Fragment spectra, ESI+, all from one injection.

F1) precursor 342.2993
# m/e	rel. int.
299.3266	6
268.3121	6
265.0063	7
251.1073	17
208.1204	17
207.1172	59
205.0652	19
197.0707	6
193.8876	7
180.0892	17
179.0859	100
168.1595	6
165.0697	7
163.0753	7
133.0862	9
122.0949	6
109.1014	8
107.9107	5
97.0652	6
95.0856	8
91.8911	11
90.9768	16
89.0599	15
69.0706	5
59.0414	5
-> Best ion formula, uncertain: C20H40NO3+. This scan alone may not settle the call. Some main peaks are unassigned, so the spectrum may be mixed. RT = 326 s

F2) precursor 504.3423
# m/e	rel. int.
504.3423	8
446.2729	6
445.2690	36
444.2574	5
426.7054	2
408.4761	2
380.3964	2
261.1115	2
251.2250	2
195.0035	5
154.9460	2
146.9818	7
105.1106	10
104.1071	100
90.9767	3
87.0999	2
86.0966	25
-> Tentatively the lipid LPC O-16:0 (C24H52NO6P, [M+Na]+). RT = 326 s.
Annotated peaks: 86.0966 = C5H12N+; 104.1071 = C5H14NO+; 146.9818 = C2H5NaO4P+; 195.0035 = C3H9NaO6P+; 445.2690 = C21H43NaO6P+ (C3H9N lost); 504.3423 = precursor

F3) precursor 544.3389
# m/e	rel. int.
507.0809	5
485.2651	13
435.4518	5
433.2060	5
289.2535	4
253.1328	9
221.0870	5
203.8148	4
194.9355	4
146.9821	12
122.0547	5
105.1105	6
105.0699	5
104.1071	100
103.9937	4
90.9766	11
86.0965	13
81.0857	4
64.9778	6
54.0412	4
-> Tentatively the lipid LPC 18:1 (C26H52NO7P, [M+Na]+). RT = 327 s.
Annotated peaks: 86.0965 = C5H12N+; 104.1071 = C5H14NO+; 105.0699 = C8H9+; 146.9821 = C2H5NaO4P+; 289.2535 = C20H33O+; 485.2651 = C23H43NaO7P+ (C3H9N lost)

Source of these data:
Source: Homo sapiens
Acquired on: Q Exactive
Preparation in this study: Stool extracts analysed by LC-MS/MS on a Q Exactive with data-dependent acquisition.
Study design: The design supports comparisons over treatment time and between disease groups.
Time: week 6
Clinical group: Crohn's disease
Material: feces
Data set: Untargeted Metabolomics Samples UCSD
Keywords: untargeted metabolomics, LCMS
